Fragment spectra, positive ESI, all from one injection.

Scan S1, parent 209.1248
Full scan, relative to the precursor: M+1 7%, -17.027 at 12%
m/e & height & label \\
43.0170 & 100 & C2H3O+ \\
46.0276 & 67 & CH4NO+ \\
146.0584 & 63 & C9H8NO+ (C2H9NO lost) \\
55.0532 & 61 & C4H7+ \\
94.0638 & 51 & C6H8N+ \\
44.0495 & 41 & C2H6N+ \\
118.0631 & 39 & C8H8N+ (C3H9NO2 lost) \\
117.0557 & 37 &  \\
42.0335 & 37 & C2H4N+ \\
101.0362 & 36 & C8H5+ \\
Ion formula probably C11H17N2O2+. A better scan would help confirm this. Retention time: 5.0 min. Energy setting: 20.

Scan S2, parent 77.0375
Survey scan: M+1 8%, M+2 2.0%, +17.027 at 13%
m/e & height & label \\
51.0220 & 100 & C4H3+ (C2H2 lost) \\
51.0331 & 23 &  \\
77.0371 & 19 & C6H5+ precursor \\
50.0142 & 17 &  \\
52.0262 & 10 &  \\
50.0002 & 5 &  \\
52.1017 & 4 &  \\
42.2090 & 2 &  \\
54.7013 & 2 &  \\
64.4466 & 2 &  \\
Ion formula C6H5+; adduct and structure open. Retention time: 5.1 min. Energy setting: 20.

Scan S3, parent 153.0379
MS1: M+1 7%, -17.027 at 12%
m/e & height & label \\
53.0125 & 100 & C2HN2+ \\
43.0285 & 82 &  \\
56.0492 & 52 &  \\
53.0373 & 43 &  \\
136.0106 & 37 &  \\
70.0633 & 33 &  \\
96.0173 & 32 & C3H2N3O+ (C2H3NO lost) \\
110.0331 & 28 & C4H4N3O+ (HNCO lost) \\
69.0071 & 27 & C2HN2O+ (C3H4N2O lost) \\
42.0336 & 25 & C2H4N+ \\
C5H5N4O2+; most likely C5H4N4O2 as [M+H]+. No structure assigned. A better scan would help confirm this. Retention time: 5.0 min. Energy setting: 20.
Candidates for C5H4N4O2 [M+H]+, with the chance of each: Oxypurinol, O=c1nc2[nH][nH]cc-2c(=O)[nH]1, p=0.35; 2-amino-4-hydroxy-6-oxo-1H-pyrimidine-5-carbonitrile, N#Cc1c(O)nc(N)[nH]c1=O, p=0.05; none of these, p=0.60

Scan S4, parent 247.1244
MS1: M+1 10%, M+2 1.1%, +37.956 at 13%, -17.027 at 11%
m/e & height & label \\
72.0793 & 100 & C4H10N+ valine immonium \\
184.0937 & 26 & C9H14NO3+ (CH5NO2 lost) \\
84.0429 & 23 & C4H6NO+ \\
118.0837 & 17 & C5H12NO2+ \\
130.0472 & 11 &  \\
55.0536 & 10 & C4H7+ \\
230.0985 & 8 & C10H16NO5+ (NH3 lost) \\
156.0990 & 6 &  \\
73.0831 & 6 &  \\
56.0481 & 3 &  \\
[M+H]+ of C10H18N2O5, probably gamma-glutamylvaline, CC(C)C(NC(=O)CCC(N)C(=O)O)C(=O)O. Likely class: Carboxylic acids and derivatives. Retention time: 5.0 min. Energy setting: 20.
Candidates for C10H18N2O5 [M+H]+, with the chance of each: gamma-glutamylvaline, CC(C)C(NC(=O)CCC(N)C(=O)O)C(=O)O, p=0.70; 2-amino-5-[[(1S)-1-carboxybutyl]amino]-5-oxopentanoic acid, CCCC(NC(=O)CCC(N)C(=O)O)C(=O)O, p=0.04; none of these, p=0.26

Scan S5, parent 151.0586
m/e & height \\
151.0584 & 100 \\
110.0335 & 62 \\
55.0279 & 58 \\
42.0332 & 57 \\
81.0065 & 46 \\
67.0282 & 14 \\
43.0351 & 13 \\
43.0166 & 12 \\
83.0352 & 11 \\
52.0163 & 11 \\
Small ions: 67.0282 C3H3N2+, 55.0279 C2H3N2+, 52.0163 C3H2N+, 43.0166 C2H3O+, 42.0332 C2H4N+. Retention time: 5.1 min. Energy setting: 20.

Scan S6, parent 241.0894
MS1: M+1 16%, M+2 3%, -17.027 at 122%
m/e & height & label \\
110.0328 & 100 & C4H4N3O+ \\
57.0326 & 55 & C3H5O+ \\
67.0169 & 48 & C4H3O+ \\
55.0274 & 23 & C2H3N2+ \\
128.0432 & 10 & C4H6N3O2+ \\
53.0015 & 10 & C3HO+ \\
224.0614 & 7 &  \\
41.0415 & 7 &  \\
42.0331 & 7 & C2H4N+ \\
152.0430 & 7 & C6H6N3O2+ (C3H7NO2 lost) \\
Ion formula C9H13N4O4+; adduct and structure open. A better scan would help confirm this. Retention time: 5.1 min. Energy setting: 20.
Candidates, with the chance of each: Acadesine, NC(=O)c1ncn(C2OC(CO)C(O)C2O)c1N as [M+H-H2O]+, p=0.30; NC(=O)c1ncn2c1NCC1OC2C(O)C1O as [M+H]+, p=0.05; C=C1OC(n2cnc(C(N)=O)c2N)C(O)C1O as [M+H]+ (in silico), p=0.03; none of these, p=0.62

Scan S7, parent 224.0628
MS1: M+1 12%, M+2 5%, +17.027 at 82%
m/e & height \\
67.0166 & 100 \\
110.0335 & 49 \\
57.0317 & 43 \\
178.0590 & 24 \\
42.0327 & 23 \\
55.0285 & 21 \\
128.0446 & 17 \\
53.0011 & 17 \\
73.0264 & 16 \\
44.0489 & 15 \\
Candidate ion formulas, none certain: C9H10N3O4+ (73% of fragment height). Losses from the precursor: CH2O2 to 178.0590. Small ions: 73.0264 C3H5O2+, 57.0317 C3H5O+, 55.0285 C2H3N2+, 44.0489 C2H6N+, 42.0327 C2H4N+. Retention time: 5.1 min. Energy setting: 20.

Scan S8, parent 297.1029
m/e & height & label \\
166.0695 & 100 & C5H12NO5+ \\
149.0436 & 42 & C5H9O5+ \\
152.0542 & 32 & C4H10NO5+ \\
135.0281 & 19 & C4H7O5+ \\
136.0734 & 16 & C8H10NO+ \\
46.0283 & 13 & CH4NO+ \\
70.0272 & 11 & C3H4NO+ \\
110.0333 & 11 &  \\
44.0491 & 10 & C2H6N+ \\
74.0229 & 9 & C2H4NO2+ \\
[M+H]+ of C13H16N2O6; a weak lead is NC(CC(=O)NC(Cc1ccc(O)cc1)C(=O)O)C(=O)O or something close to it. Retention time: 5.1 min. Energy setting: 20.
Candidates for C13H16N2O6 [M+H]+, with the chance of each: NC(CC(=O)NC(Cc1ccc(O)cc1)C(=O)O)C(=O)O, p=0.24; Aspartyltyrosine, NC(CC(=O)O)C(=O)NC(Cc1ccc(O)cc1)C(=O)O, p=0.14; none of these, p=0.62

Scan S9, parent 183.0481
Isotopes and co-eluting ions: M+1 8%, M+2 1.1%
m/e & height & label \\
43.0289 & 100 &  \\
155.0542 & 89 & C5H7N4O2+ (CO lost) \\
183.0483 & 78 & C6H7N4O3+ precursor \\
55.0281 & 37 & C2H3N2+ \\
126.0282 & 28 & C4H4N3O2+ (C2H3NO lost) \\
70.0389 & 22 &  \\
43.0177 & 13 & C2H3O+ \\
124.0741 & 13 &  \\
152.0089 & 10 &  \\
58.0268 & 10 &  \\
[M+H]+ of C6H6N4O3, probably 1-methyluric acid, Cn1c(=O)[nH]c2[nH]c(=O)[nH]c2c1=O. Retention time: 5.0 min. Energy setting: 20.
Candidates for C6H6N4O3 [M+H]+, with the chance of each: 1-methyluric acid, Cn1c(=O)[nH]c2[nH]c(=O)[nH]c2c1=O, p=0.75; CN1C(=O)NC(=N)C(=NC=O)C1=O, p=0.10; 2-methoxy-7,9-dihydro-1H-purine-6,8-dione, COc1nc2[nH]c(=O)[nH]c2c(=O)[nH]1, p=0.04; none of these, p=0.11

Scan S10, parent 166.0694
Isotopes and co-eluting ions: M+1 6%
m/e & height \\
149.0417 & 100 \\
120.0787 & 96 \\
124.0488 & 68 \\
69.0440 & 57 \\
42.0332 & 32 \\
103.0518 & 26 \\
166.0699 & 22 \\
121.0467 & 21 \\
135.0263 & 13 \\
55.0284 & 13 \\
Ion formula probably C5H12NO5+. May be an in-source fragment. Retention time: 5.0 min. Energy setting: 20.

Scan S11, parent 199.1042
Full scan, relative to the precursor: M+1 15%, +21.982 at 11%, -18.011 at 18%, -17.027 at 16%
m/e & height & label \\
109.0741 & 100 & C6H9N2+ (C3H6O3 lost) \\
61.0279 & 74 & C2H5O2+ \\
135.0888 & 62 &  \\
43.0173 & 49 & C2H3O+ \\
121.0745 & 49 & C7H9N2+ (C2H6O3 lost) \\
163.0827 & 43 &  \\
199.1056 & 38 & C9H15N2O3+ precursor \\
181.0944 & 29 & C9H13N2O2+ (H2O lost) \\
68.0489 & 27 & C4H6N+ \\
133.0719 & 24 &  \\
C9H15N2O3+; most likely C9H14N2O3 as [M+H]+. No structure assigned. Likely class: Diazines. Retention time: 5.2 min. Energy setting: 20.
Candidates for C9H14N2O3 [M+H]+, with the chance of each: 2-Methyl-3-(2',3',4'-trihydroxybutyl)pyrazine, Cc1nccnc1CC(O)C(O)CO, p=0.28; 4-(6-methylpyrazin-2-yl)butane-1,2,3-triol, Cc1cncc(CC(O)C(O)CO)n1, p=0.14; none of these, p=0.58

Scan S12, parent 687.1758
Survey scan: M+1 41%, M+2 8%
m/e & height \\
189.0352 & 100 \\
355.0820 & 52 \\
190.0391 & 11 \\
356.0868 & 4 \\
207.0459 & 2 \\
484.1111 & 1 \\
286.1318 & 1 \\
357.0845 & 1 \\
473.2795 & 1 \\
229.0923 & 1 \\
Candidate ion formulas, none certain: C39H28N4NaO7+ (97% of fragment height). Retention time: 5.1 min. Energy setting: 20.

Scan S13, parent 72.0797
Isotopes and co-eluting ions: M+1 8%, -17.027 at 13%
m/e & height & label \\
55.0536 & 100 & C4H7+ (NH3 lost) \\
42.0323 & 60 & C2H4N+ (C2H6 lost) \\
57.0215 & 27 &  \\
55.9340 & 17 &  \\
41.5236 & 11 &  \\
43.0320 & 11 &  \\
43.2363 & 11 &  \\
49.5444 & 11 &  \\
52.1908 & 11 &  \\
52.3465 & 11 &  \\
Ion formula C4H10N+; adduct and structure open. May be an in-source fragment. Retention time: 5.0 min. Energy setting: 20.

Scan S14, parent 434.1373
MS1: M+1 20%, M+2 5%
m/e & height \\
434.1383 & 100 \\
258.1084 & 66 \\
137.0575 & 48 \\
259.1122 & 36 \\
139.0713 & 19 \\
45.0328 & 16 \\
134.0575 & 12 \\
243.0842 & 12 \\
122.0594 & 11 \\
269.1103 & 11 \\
Candidate ion formulas, none certain: C19H25NNaO9+ (100% of fragment height). Losses from the precursor: C6H8O6 to 258.1084. Small ions: 45.0328 C2H5O+. Retention time: 5.1 min. Energy setting: 20.

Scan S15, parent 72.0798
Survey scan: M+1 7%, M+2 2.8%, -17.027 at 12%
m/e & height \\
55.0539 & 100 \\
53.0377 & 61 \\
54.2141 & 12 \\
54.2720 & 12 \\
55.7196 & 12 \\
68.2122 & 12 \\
Ion formula C4H10N+; adduct and structure open. May be an in-source fragment. Retention time: 5.0 min. Energy setting: 20.

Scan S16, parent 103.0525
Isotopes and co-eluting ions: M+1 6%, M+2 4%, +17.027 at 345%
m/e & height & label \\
53.0380 & 100 & C4H5+ (C4H2 lost) \\
51.0223 & 70 & C4H3+ (C4H4 lost) \\
50.0142 & 34 &  \\
77.0367 & 23 & C6H5+ (C2H2 lost) \\
103.0532 & 5 & C8H7+ precursor \\
55.0181 & 5 &  \\
54.0417 & 3 &  \\
74.0138 & 2 &  \\
52.0252 & 2 &  \\
95.0453 & 2 &  \\
Ion formula probably C8H7+. Retention time: 5.1 min. Energy setting: 20.

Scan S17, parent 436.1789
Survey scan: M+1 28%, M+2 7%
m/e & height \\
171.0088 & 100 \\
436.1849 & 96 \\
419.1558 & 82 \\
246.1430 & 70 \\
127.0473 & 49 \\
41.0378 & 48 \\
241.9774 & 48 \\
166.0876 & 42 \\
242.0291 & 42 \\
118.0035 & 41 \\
Losses from the precursor: NH3 to 419.1558. Small ions: 41.0378 C3H5+. Retention time: 5.0 min. Energy setting: 20.

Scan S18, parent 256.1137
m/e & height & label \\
85.0270 & 100 & C4H5O2+ \\
60.0800 & 60 & C3H10N+ \\
256.1137 & 39 & C12H18NO5+ precursor \\
57.0320 & 23 & C3H5O+ \\
86.0298 & 13 &  \\
144.1013 & 8 & C7H14NO2+ \\
150.1032 & 8 &  \\
95.0110 & 8 & C5H3O2+ \\
197.0404 & 8 &  \\
109.0835 & 7 &  \\
[M+H]+ of C12H17NO5; best candidate, uncertain: 2-furoylcarnitine, C[N+](C)(C)CC(CC(=O)[O-])OC(=O)c1ccco1. A better scan would help confirm this. Retention time: 5.0 min. Energy setting: 20.
Candidates for C12H17NO5 [M+H]+, with the chance of each: 2-furoylcarnitine, C[N+](C)(C)CC(CC(=O)[O-])OC(=O)c1ccco1, p=0.57; none of these, p=0.43

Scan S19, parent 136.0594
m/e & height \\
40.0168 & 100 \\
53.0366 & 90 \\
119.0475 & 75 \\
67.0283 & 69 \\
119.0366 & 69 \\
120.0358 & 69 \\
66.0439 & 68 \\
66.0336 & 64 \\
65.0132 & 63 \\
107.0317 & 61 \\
Ion formula probably C5H6N5+. A better scan would help confirm this. Retention time: 5.1 min. Energy setting: 20.

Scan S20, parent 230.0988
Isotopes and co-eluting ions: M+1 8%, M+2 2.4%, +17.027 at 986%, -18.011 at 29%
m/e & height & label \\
55.0528 & 100 & C4H7+ \\
184.0941 & 52 & C9H14NO3+ (CH2O2 lost) \\
59.0471 & 29 & C3H7O+ \\
167.0791 & 26 &  \\
56.0492 & 24 & C3H6N+ \\
57.0324 & 22 & C3H5O+ \\
230.0960 & 19 &  \\
41.0379 & 18 & C3H5+ \\
84.0878 & 18 &  \\
42.0336 & 17 & C2H4N+ \\
Ion formula probably C10H16NO5+. A better scan would help confirm this. Retention time: 5.0 min. Energy setting: 20.

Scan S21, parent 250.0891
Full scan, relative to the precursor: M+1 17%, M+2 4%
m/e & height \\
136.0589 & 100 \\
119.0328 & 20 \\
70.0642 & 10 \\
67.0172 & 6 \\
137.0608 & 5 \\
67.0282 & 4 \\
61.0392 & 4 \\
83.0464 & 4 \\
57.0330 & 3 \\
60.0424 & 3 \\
Candidate ion formulas, none certain: C9H16NO7+ (71% of fragment height). Small ions: 70.0642 C4H8N+. Retention time: 5.1 min. Energy setting: 20.

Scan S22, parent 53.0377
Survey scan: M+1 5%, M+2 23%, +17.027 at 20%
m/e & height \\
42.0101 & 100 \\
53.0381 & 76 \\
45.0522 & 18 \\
Ion formula C4H5+; adduct and structure open. May be an in-source fragment. Retention time: 5.1 min. Energy setting: 20.

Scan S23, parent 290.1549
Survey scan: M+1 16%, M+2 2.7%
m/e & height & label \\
290.1546 & 100 &  \\
60.0797 & 66 & C3H10N+ \\
85.0273 & 45 & C4H5O2+ \\
111.0420 & 36 & C6H7O2+ \\
213.0721 & 32 &  \\
129.0528 & 26 & C6H9O3+ \\
231.0825 & 12 & C10H15O6+ (C3H9N lost) \\
101.0580 & 8 & C5H9O2+ \\
55.0528 & 8 & C4H7+ \\
214.0750 & 4 &  \\
A weak lead: CAR 6:1;O2, C13H23NO6, [M+H]+. Retention time: 5.1 min. Energy setting: 20.

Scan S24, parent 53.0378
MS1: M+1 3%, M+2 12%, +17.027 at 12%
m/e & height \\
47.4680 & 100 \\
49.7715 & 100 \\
Ion formula C4H5+; adduct and structure open. May be an in-source fragment. Retention time: 5.2 min. Energy setting: 20.

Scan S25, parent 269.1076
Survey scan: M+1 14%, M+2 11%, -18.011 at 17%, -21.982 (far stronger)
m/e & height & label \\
152.0688 & 100 &  \\
134.0568 & 88 & C6H9NNaO+ \\
53.0385 & 47 & C4H5+ \\
269.1082 & 43 & C10H18N2NaO5+ precursor \\
195.1100 & 33 & C8H16N2NaO2+ (C2H2O3 lost) \\
56.0484 & 30 & C3H6N+ \\
69.0312 & 30 & C2H6NaO+ \\
140.0688 & 30 &  \\
194.0737 & 30 &  \\
79.0549 & 29 & C6H7+ \\
[M+Na]+ of C10H18N2O5; best candidate, uncertain: gamma-glutamylvaline, CC(C)C(NC(=O)CCC(N)C(=O)O)C(=O)O. Another ion of the same compound would help confirm this. Retention time: 5.0 min. Energy setting: 20.

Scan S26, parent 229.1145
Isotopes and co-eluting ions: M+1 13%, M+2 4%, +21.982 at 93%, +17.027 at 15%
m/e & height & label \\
139.0831 & 100 &  \\
229.1147 & 87 & C10H17N2O4+ precursor \\
109.0727 & 59 &  \\
151.0818 & 42 &  \\
85.0272 & 42 & C4H5O2+ \\
44.0533 & 41 &  \\
57.0413 & 38 &  \\
147.0908 & 38 & C9H11N2+ (CH6O4 lost) \\
123.0103 & 35 &  \\
70.0824 & 35 &  \\
Ion formula probably C10H17N2O4+. This spectrum alone may not be enough to confirm it. Retention time: 5.1 min. Energy setting: 20.

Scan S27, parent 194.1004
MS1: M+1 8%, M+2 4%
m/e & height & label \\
194.1013 & 100 & C8H12N5O+ precursor \\
42.0335 & 76 & C2H4N+ \\
45.0361 & 64 &  \\
149.0705 & 36 &  \\
46.0654 & 33 & C2H8N+ \\
79.0282 & 33 & C4H3N2+ \\
43.0174 & 30 & C2H3O+ \\
118.0514 & 29 &  \\
167.0530 & 29 &  \\
60.0814 & 29 &  \\
Ion formula probably C8H12N5O+. A better scan would help confirm this. Retention time: 5.0 min. Energy setting: 20.
Candidates for C8H11N5O [M+H]+, with the chance of each: CN(C)c1nc(O)c2c(ncn2C)n1, p=0.29; 2-(dimethylamino)-9-methyl-1H-purin-6-one, CN(C)c1nc2c(ncn2C)c(=O)[nH]1, p=0.05; none of these, p=0.66

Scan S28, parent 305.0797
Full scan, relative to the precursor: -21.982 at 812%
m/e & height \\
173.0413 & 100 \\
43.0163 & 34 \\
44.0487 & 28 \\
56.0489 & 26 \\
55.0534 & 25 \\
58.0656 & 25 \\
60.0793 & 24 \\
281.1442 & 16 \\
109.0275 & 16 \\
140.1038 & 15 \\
Small ions: 60.0793 C3H10N+, 58.0656 C3H8N+, 56.0489 C3H6N+, 55.0534 C4H7+, 44.0487 C2H6N+, 43.0163 C2H3O+. Retention time: 5.2 min. Energy setting: 20.

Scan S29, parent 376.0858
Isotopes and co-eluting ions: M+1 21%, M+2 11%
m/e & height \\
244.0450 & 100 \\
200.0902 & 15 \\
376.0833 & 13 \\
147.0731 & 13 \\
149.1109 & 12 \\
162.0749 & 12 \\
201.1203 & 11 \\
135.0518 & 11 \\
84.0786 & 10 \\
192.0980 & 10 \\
Losses from the precursor: C5H8O4 to 244.0450. Small ions: 84.0786 C5H10N+. Retention time: 5.0 min. Energy setting: 20.

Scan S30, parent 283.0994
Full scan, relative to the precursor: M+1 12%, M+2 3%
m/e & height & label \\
151.0590 & 100 &  \\
110.0330 & 16 & C4H4N3O+ \\
152.0614 & 6 &  \\
55.0280 & 5 & C2H3N2+ \\
42.0331 & 4 &  \\
57.0322 & 4 &  \\
43.0168 & 3 &  \\
100.0731 & 2 &  \\
180.0986 & 2 &  \\
111.0347 & 1 &  \\
[M+H]+ of C11H14N4O5; best candidate, uncertain: 1-Methylinosine, Cn1cnc2c(ncn2C2OC(CO)C(O)C2O)c1=O. Likely class: Purine nucleosides. Retention time: 5.1 min. Energy setting: 20.
Candidates for C11H14N4O5 [M+H]+, with the chance of each: 1-Methylinosine, Cn1cnc2c(ncn2C2OC(CO)C(O)C2O)c1=O, p=0.52; 6-O-methylinosine, COc1ncnc2c1ncn2C1OC(CO)C(O)C1O, p=0.10; none of these, p=0.38

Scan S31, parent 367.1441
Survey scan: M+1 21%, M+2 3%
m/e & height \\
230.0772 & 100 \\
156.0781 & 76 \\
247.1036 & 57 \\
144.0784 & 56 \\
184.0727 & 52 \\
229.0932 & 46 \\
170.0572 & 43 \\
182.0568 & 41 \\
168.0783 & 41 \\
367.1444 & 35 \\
The ion at 184.0727 would be the monomer if this is a proton-bound dimer. Retention time: 5.1 min. Energy setting: 20.

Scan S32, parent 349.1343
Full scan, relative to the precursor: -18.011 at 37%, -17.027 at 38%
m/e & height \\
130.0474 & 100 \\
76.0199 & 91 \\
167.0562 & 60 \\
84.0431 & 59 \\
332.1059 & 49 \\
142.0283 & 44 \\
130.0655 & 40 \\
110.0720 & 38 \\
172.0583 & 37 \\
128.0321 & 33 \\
Losses from the precursor: NH3 to 332.1059. Retention time: 5.1 min. Energy setting: 20.

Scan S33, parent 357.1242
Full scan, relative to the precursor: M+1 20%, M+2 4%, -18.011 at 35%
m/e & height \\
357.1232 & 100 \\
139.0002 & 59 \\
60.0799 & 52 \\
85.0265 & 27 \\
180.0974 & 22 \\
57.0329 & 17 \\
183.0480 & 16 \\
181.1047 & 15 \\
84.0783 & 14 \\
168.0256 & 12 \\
Small ions: 60.0799 C3H10N+, 57.0329 C3H5O+. Retention time: 5.0 min. Energy setting: 20.

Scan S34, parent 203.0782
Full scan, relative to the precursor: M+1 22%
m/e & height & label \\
130.0636 & 100 &  \\
61.0376 & 72 &  \\
107.0688 & 41 &  \\
159.0634 & 33 &  \\
187.0613 & 33 &  \\
60.0430 & 33 & C2H6NO+ \\
122.1023 & 33 &  \\
175.0947 & 32 &  \\
131.0716 & 28 &  \\
71.9498 & 24 &  \\
Ion formula probably C9H12N2NaO2+. Another ion of the same compound would help confirm this. Retention time: 5.1 min. Energy setting: 20.

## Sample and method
Sample origin: Homo sapiens
MS platform: Bruker TIMS tof MS
Material: urine
Extract: untreated raw urine
This injection: chromatography: Reversed phase; Bruker Intensity Solo 1.8 C18-2 (2.1 × 100 mm 1.8 μm 90 Å); factor: Metabolite peak Area; sample source: Urine
Study: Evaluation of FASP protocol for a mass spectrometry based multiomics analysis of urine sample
